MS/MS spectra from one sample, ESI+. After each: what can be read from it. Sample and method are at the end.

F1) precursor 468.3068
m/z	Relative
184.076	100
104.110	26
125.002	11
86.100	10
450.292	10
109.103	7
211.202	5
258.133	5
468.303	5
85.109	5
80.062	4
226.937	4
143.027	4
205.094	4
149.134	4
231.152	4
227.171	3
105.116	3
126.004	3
Tentative composition C22H47NO7P+. Likely class: Glycerophospholipids. This scan alone may not settle the call. Elutes at 6.1 min.
Peak formulas, by exact mass: 184.076 = C12H10NO+; 468.303 = precursor

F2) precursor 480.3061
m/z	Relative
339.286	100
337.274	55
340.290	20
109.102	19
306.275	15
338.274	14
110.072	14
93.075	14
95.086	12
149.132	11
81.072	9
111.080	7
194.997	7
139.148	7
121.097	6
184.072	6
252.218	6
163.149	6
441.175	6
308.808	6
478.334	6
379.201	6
Composition C23H47NO7P+; not identified further. Elutes at 6.2 min.

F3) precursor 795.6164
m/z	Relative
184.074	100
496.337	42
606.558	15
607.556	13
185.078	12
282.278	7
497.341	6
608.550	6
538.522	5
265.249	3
Tentative composition C42H88N2O9P+. Elutes at 6.6 min.

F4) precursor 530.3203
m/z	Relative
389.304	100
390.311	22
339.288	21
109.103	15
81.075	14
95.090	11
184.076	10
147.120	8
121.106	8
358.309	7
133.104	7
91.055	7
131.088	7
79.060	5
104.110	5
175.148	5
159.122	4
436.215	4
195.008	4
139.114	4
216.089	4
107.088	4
Tentative composition C27H49NO7P+. Likely class: Glycerophospholipids. Elutes at 6.9 min.
Peak formulas, by exact mass: 91.055 = C7H7+; 175.148 = C13H19+; 184.076 = C12H10NO+; 339.288 = C21H39O3+; 358.309 = C24H40NO+; 389.304 = C25H41O3+; 390.311 = C21H45NO3P+

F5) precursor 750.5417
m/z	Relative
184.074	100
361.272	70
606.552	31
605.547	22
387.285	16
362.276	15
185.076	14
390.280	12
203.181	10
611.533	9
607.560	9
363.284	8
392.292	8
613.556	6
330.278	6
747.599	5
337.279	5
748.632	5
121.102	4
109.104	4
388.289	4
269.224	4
Composition C43H77NO7P+; not identified further. This scan alone may not settle the call. Elutes at 7.3 min.

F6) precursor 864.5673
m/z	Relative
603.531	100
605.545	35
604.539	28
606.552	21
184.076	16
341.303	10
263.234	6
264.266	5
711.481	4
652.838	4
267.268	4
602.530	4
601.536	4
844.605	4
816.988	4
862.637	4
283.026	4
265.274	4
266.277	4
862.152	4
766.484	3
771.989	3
A weak lead: PI 36:2, C45H83O13P, [M+H]+. The selected precursor is its M+1 isotope peak. Elutes at 7.8 min.

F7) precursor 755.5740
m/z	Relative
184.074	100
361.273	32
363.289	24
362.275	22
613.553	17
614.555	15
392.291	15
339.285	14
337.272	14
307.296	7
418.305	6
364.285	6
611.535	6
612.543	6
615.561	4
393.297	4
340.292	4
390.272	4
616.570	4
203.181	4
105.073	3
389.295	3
Tentative composition C43H81NO7P+. The selected precursor is its M+1 isotope peak. Elutes at 8.2 min.

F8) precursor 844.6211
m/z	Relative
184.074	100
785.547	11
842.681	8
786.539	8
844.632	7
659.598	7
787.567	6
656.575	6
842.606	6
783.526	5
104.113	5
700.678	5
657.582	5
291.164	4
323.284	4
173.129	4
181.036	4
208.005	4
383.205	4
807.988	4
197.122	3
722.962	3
Tentative composition C50H87NO7P+. Elutes at 8.6 min.
Peak formulas, by exact mass: 184.074 = C5H15NO4P+; 657.582 = C43H77O4+; 785.547 = C47H78O7P+; 786.539 = C46H77NO7P+

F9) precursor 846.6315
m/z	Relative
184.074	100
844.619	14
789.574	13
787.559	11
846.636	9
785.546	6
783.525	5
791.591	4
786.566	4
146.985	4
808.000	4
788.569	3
Tentative composition C50H89NO7P+. This scan alone may not settle the call. Elutes at 8.9 min.

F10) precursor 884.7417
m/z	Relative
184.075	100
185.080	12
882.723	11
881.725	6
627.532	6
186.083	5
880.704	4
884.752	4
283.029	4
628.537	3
C52H103NO7P+; most likely C52H102NO7P as [M+H]+. No structure assigned. Likely class: Glycerophospholipids. Elutes at 9.5 min.
Peak formulas, by exact mass: 184.075 = C12H10NO+; 884.752 = precursor

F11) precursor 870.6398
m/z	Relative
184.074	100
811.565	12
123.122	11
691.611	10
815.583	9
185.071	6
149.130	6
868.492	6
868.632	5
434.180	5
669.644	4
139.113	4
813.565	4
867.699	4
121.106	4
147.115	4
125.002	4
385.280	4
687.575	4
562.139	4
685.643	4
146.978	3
Tentative composition C52H89NO7P+. This scan alone may not settle the call. Elutes at 9.7 min.

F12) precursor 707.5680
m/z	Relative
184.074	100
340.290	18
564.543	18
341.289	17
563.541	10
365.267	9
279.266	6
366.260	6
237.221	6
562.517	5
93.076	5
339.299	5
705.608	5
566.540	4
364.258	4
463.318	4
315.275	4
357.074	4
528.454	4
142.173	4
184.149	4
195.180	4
Likely the lipid SM 33:0;O3 (C38H79N2O7P, [M+H]+). Elutes at 9.8 min.
Peak formulas, by exact mass: 184.074 = C12H10NO+; 237.221 = C16H29O+; 339.299 = C20H39N2O2+; 365.267 = C22H37O4+; 463.318 = C24H48O6P+; 528.454 = C31H63NO3P+; 562.517 = C36H68NO3+

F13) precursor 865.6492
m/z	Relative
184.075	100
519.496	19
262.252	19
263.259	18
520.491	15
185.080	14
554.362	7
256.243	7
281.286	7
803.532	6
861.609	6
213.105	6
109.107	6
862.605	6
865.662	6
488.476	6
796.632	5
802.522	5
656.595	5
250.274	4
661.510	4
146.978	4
Likely the lipid PC 42:5 (C50H90NO8P, [M+H]+). The selected precursor is its M+1 isotope peak. Elutes at 9.9 min.

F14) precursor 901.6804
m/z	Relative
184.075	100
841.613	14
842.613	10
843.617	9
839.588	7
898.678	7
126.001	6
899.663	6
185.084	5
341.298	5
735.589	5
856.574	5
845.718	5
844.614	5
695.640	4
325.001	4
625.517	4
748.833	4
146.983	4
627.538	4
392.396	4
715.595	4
Tentative composition C54H95NO7P+. The selected precursor is its M+1 isotope peak. Elutes at 9.9 min.

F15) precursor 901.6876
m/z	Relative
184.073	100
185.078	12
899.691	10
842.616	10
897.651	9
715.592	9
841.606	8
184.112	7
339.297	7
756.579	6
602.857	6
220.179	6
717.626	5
A weak lead: PC O-46:8, C54H94NO7P, [M+H]+. The selected precursor is its M+1 isotope peak. Elutes at 10.3 min.

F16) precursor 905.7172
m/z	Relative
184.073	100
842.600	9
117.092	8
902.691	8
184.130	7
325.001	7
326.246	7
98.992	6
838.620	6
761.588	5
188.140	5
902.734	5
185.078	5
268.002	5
Likely the lipid PC O-46:6 (C54H98NO7P, [M+H]+). The selected precursor is its M+1 isotope peak. Elutes at 10.3 min.

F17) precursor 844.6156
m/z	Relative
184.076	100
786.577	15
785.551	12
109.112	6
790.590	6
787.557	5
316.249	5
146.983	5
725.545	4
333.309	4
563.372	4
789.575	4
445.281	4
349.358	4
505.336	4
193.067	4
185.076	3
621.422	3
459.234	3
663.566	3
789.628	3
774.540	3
Tentative composition C48H88NNaO7P+. Likely class: Glycerophospholipids. This scan alone may not settle the call. Elutes at 10.5 min.
Peak formulas, by exact mass: 184.076 = C12H10NO+; 316.249 = C17H34NO4+; 787.557 = C45H81NaO7P+

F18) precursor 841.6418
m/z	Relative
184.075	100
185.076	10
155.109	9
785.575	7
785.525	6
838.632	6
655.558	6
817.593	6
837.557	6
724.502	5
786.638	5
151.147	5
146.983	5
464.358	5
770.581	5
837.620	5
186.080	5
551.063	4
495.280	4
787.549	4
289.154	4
C47H90N2O8P+; most likely C47H86NO8P as [M+NH4]+. No structure assigned. Likely class: Glycerophospholipids. Elutes at 10.7 min.
Peak formulas, by exact mass: 151.147 = C11H19+; 184.075 = C12H10NO+; 495.280 = C22H44N2O8P+; 770.581 = C47H81NO5P+; 785.575 = C43H82N2O8P+; 786.638 = C45H89NO7P+

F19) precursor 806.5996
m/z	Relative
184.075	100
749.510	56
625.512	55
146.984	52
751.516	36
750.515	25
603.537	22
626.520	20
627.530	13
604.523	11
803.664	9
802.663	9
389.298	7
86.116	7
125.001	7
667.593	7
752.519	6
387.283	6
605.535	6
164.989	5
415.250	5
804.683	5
Tentative composition C47H85NO7P+. Elutes at 11.0 min.
Peak formulas, by exact mass: 146.984 = C4H4O4P+; 184.075 = C12H10NO+; 627.530 = C41H71O4+

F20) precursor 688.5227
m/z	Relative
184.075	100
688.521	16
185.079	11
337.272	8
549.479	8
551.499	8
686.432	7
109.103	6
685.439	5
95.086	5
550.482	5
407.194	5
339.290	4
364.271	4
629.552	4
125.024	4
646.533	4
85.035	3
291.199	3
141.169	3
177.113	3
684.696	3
A weak lead: PC O-30:2, C38H74NO7P, [M+H]+. Elutes at 11.3 min.
Peak formulas, by exact mass: 95.086 = C7H11+; 184.075 = C12H10NO+; 337.272 = C21H37O3+; 339.290 = C21H39O3+; 550.482 = C34H64NO4+; 551.499 = C35H67O4+; 688.521 = precursor

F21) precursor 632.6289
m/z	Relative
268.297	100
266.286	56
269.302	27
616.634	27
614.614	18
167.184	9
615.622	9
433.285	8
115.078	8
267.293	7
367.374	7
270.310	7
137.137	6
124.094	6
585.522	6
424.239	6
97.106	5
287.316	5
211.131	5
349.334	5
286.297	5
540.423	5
Tentative composition C42H82NO2+. This scan alone may not settle the call. Elutes at 11.5 min.

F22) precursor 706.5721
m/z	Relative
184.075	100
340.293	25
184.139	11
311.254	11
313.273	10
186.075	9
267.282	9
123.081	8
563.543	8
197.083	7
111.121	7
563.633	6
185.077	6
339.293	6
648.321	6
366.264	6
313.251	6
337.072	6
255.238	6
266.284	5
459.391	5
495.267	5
A weak lead: PC O-31:0, C39H80NO7P, [M+H]+. Elutes at 12.1 min.
Peak formulas, by exact mass: 123.081 = C8H11O+; 184.075 = C12H10NO+; 186.075 = C8H12NO4+; 266.284 = C18H36N+; 313.251 = C22H33O+; 313.273 = C19H37O3+; 366.264 = C21H36NO4+

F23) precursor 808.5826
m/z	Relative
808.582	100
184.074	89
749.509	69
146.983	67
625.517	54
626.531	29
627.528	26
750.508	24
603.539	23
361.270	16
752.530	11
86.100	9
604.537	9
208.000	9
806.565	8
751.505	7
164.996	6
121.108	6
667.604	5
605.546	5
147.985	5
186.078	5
Likely the lipid PC 38:5 (C46H82NO8P, [M+H]+). Elutes at 12.1 min.
Peak formulas, by exact mass: 184.074 = C12H10NO+; 208.000 = C5H7NO6P+; 667.604 = C45H79O3+; 749.509 = C43H74O8P+; 750.508 = C42H73NO8P+; 752.530 = C43H77O8P+•; 808.582 = precursor

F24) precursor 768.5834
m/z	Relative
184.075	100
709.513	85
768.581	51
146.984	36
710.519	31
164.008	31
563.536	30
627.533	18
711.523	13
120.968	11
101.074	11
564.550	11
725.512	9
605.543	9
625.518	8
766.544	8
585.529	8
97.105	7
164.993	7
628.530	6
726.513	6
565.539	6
Losses from the precursor: C3H9N to 709.513. No confident formula. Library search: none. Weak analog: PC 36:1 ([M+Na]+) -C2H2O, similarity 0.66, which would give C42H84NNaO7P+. Elutes at 13.1 min.

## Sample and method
Sample origin: Homo sapiens
Acquired on: maXis
Method: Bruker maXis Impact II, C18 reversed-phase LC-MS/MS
Material: sputum
Extract: ethyl acetate and methanol
Clinical group: cystic fibrosis
Data set: Longitudinal CF Sputum Samples
